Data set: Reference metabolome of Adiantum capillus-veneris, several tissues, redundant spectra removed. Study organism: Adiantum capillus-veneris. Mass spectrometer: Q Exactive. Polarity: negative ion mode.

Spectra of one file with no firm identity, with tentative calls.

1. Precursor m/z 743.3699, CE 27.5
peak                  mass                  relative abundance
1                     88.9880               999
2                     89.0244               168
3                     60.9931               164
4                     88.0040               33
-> Tentative formulas, best first: C46H51N2O7- (score 0.39, explains 96%). By mass alone: 89.0244 C3H5O3-. Often a marker: 89.0244 (lactate); isomers are possible.

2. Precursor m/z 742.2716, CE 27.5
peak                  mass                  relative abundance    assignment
1                     163.0402              999                   C9H7O3-
2                     133.0144              501                   C4H5O5-
3                     119.0504              431                   C8H7O-
4                     115.0039              187                   C4H3O4-
5                     71.0138               148                   C3H3O2-
6                     279.0507              54
7                     164.0435              39
-> Tentative composition C37H44NO15-.

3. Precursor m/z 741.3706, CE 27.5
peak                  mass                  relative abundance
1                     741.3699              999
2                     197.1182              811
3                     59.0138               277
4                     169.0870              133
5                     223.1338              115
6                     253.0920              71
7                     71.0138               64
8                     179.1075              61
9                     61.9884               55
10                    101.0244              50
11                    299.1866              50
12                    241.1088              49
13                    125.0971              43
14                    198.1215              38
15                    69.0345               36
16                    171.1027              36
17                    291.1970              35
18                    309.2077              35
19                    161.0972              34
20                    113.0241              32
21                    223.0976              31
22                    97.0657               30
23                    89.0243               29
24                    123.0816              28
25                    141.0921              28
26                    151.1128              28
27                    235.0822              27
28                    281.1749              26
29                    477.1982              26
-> By mass alone: 125.0971 C8H13O-, 101.0244 C4H5O3-, 71.0138 C3H3O2-, 59.0138 C2H3O2-.

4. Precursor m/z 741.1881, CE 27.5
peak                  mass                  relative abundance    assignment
1                     300.0273              999                   C15H8O7-•
2                     741.1879              670                   precursor
3                     271.0246              620
4                     255.0298              290
5                     301.0325              128
6                     243.0296              108                   C13H7O5-
7                     151.0036              67
8                     272.0293              56
9                     178.9989              41
-> Tentatively CC1OC(OCC2OC(Oc3c(-c4ccc(O)c(O)c4)oc4cc(O)cc(O)c4c3=O)C(OC3OCC(O)(CO)C3O)C(O)C2O)C(O)C(O)C1O or a related isomer (C32H38O20, [M-H]-).
Possible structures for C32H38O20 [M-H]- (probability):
CC1OC(OCC2OC(Oc3c(-c4ccc(O)c(O)c4)oc4cc(O)cc(O)c4c3=O)C(OC3OCC(O)(CO)C3O)C(O)C2O)C(O)C(O)C1O 20%
Helicianeoide B, CC1OC(Oc2c(-c3ccc(O)c(O)c3)oc3cc(O)cc(O)c3c2=O)C(OC2OC(COC3OCC(O)C(O)C3O)C(O)C(O)C2O)C(O)C1O 5%
quercetin 3-(2G-xylosylrutinoside), CC1OC(OCC2OC(Oc3c(-c4ccc(O)c(O)c4)oc4cc(O)cc(O)c4c3=O)C(OC3OCC(O)C(O)C3O)C(O)C2O)C(O)C(O)C1O 5%
not listed 70%

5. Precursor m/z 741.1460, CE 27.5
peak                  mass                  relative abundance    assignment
1                     121.0296              999                   C7H5O2-
2                     165.0193              748                   C8H5O4-
3                     357.0617              99                    C18H13O8-
4                     61.9883               81
5                     741.1475              48                    precursor
6                     59.0138               42                    C2H3O2-
-> Tentatively O=C(O)c1ccc(C(=O)OCCOC(=O)c2ccc(C(=O)OCCOC(=O)c3ccc(C(=O)OCCOC(=O)c4ccc(C(=O)O)cc4)cc3)cc2)cc1 (C38H30O16, [M-H]-).
Possible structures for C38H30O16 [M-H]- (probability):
O=C(O)c1ccc(C(=O)OCCOC(=O)c2ccc(C(=O)OCCOC(=O)c3ccc(C(=O)OCCOC(=O)c4ccc(C(=O)O)cc4)cc3)cc2)cc1 56%
O=C(O)c1cccc(C(=O)OCCOC(=O)c2cccc(C(=O)OCCOC(=O)c3cccc(C(=O)OCCOC(=O)c4cccc(C(=O)O)c4)c3)c2)c1 (in silico) 3%
not listed 41%

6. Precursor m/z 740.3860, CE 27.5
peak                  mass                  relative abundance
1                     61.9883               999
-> Tentative formulas, best first: C30H63NO17P- (score 0.11, explains 100%).

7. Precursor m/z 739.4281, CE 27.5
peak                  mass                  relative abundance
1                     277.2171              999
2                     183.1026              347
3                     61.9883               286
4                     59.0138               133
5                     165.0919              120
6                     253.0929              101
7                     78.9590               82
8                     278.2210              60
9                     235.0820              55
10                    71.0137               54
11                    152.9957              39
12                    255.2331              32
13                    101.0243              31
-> By mass alone: 71.0137 C3H3O2-, 59.0138 C2H3O2-.

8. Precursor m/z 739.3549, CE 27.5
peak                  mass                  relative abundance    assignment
1                     739.3542              999                   precursor
2                     197.1182              983                   C11H17O3-
3                     61.9883               280
4                     59.0137               239                   C2H3O2-
5                     96.9601               202
6                     71.0140               93                    C3H3O2-
7                     179.1080              87                    C11H15O2-
8                     641.2826              74                    C31H45O14-
9                     101.0243              73                    C4H5O3-
10                    69.0344               69                    C4H5O-
11                    241.1075              65
12                    181.0868              56                    C10H13O3-
13                    253.0928              56                    C9H17O8-
14                    97.0655               55                    C6H9O-
15                    217.1590              53
16                    113.0245              47                    C5H5O3-
17                    477.1983              46                    C21H33O12-
18                    161.0968              41                    C11H13O-
19                    223.1324              40
20                    89.0244               39
21                    221.1178              39
22                    207.1019              37
23                    153.1280              34
24                    83.0137               33
25                    198.1222              33
26                    171.1030              31
27                    223.0976              31
28                    85.0294               30
29                    163.1126              30
-> Tentative composition C37H55O15-.

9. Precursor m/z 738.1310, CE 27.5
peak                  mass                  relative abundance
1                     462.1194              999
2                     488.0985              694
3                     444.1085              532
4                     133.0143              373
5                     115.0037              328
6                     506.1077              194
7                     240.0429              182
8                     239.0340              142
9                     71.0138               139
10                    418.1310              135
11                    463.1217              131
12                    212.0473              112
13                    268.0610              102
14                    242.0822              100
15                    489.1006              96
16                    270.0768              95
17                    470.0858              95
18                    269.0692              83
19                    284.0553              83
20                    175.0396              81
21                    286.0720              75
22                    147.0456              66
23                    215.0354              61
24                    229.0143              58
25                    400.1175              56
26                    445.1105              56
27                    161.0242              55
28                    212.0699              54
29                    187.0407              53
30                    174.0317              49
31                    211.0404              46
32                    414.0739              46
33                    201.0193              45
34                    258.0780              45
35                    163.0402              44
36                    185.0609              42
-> By mass alone: 115.0037 C4H3O4-, 71.0138 C3H3O2-.

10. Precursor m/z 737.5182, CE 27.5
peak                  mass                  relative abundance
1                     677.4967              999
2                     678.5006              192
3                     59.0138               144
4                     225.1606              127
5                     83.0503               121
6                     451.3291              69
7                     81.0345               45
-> By mass alone: 83.0503 C5H7O-, 59.0138 C2H3O2-.

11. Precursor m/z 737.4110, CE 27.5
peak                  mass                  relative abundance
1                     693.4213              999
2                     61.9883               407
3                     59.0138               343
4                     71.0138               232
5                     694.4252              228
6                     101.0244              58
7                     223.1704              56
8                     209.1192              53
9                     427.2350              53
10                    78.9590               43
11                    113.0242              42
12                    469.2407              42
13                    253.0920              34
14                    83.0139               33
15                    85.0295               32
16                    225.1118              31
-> Tentative composition C39H61O13-.

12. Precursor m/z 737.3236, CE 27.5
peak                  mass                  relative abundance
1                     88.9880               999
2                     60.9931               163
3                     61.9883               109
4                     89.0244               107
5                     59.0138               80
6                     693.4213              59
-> Tentative formulas, best first: C46H45N2O7- (score 0.36, explains 82%). By mass alone: 89.0244 C3H5O3-, 59.0138 C2H3O2-.

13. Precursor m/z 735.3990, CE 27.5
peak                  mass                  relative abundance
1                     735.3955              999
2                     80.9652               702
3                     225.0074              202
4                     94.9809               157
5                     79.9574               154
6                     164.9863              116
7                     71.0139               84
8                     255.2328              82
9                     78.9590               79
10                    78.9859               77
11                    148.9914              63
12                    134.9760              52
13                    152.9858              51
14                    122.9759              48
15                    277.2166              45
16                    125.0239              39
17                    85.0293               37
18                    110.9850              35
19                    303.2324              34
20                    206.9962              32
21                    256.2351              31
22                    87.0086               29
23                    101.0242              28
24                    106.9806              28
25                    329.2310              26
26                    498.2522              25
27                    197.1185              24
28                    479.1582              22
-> By mass alone: 85.0293 C4H5O2-, 71.0139 C3H3O2-.

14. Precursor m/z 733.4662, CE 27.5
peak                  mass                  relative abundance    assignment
1                     255.2330              999                   C16H31O2-
2                     497.2530              943                   C22H42O10P-
3                     78.9590               663                   O3P-
4                     80.9651               508
5                     327.2172              507
6                     171.1028              454                   C9H15O3-
7                     110.9853              369                   CH4O4P-
8                     329.2333              347                   C18H33O5-
9                     211.1337              337                   C12H19O3-
10                    253.2170              300                   C16H29O2-
11                    229.1443              220                   C12H21O4-
12                    167.0114              170                   C4H8O5P-
13                    94.9809               138
14                    79.9574               127
15                    85.0296               109                   C4H5O2-
16                    225.0074              107
17                    164.9859              102
18                    152.9958              83                    C3H6O5P-
19                    183.1392              82                    C11H19O2-
20                    498.2563              82
21                    256.2357              74
22                    69.9749               72
23                    71.0138               64                    C3H3O2-
24                    139.1125              57                    C9H15O-
25                    277.2169              57
26                    61.9882               54
27                    328.2199              54
28                    78.9859               52
29                    496.2439              51
30                    127.1128              50                    C8H15O-
31                    148.9913              50
32                    152.9852              49
33                    96.9599               42
34                    423.2527              42                    C20H40O7P-
35                    185.0220              41                    C4H10O6P-
36                    57.0343               36
-> Ion C38H70O11P-, likely [M-H]- of C38H71O11P; structure open.

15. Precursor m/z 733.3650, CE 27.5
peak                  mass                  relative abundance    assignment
1                     629.3540              999                   C32H53O12-
2                     647.3644              550                   C32H55O13-
3                     59.0138               460                   C2H3O2-
4                     71.0138               366                   C3H3O2-
5                     101.0244              244                   C4H5O3-
6                     85.0294               176                   C4H5O2-
7                     630.3569              170
8                     113.0245              157                   C5H5O3-
9                     689.3754              157                   C34H57O14-
10                    73.0294               123                   C3H5O2-
11                    648.3673              97
12                    83.0137               78                    C4H3O2-
13                    125.0246              70                    C6H5O3-
14                    485.3125              62                    C26H45O8-
15                    143.0351              60                    C6H7O4-
16                    161.0454              59                    C6H9O5-
17                    96.9600               55
18                    111.0089              54                    C5H3O3-
19                    135.0452              53                    C8H7O2-
20                    89.0241               50                    C3H5O3-
21                    99.0089               49                    C4H3O3-
22                    95.0140               45                    C5H3O2-
23                    87.0087               35
24                    55.0188               31
25                    97.0294               31
-> Ion C35H57O16-, likely [M-H]- of C35H58O16; structure open.

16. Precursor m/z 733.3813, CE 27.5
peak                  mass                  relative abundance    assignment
1                     205.1596              999                   C14H21O-
2                     59.0138               324                   C2H3O2-
3                     249.1495              302                   C15H21O3-
4                     189.1285              160                   C13H17O-
5                     187.1128              138                   C13H15O-
6                     61.9883               88
7                     205.0869              83                    C12H13O3-
8                     248.1412              82
9                     689.3894              75
10                    144.0580              71
11                    206.1630              67
12                    71.0139               62                    C3H3O2-
13                    101.0243              47                    C4H5O3-
14                    645.4015              43                    C37H57O9-
15                    397.2222              39
-> Tentative composition C39H57O13-.
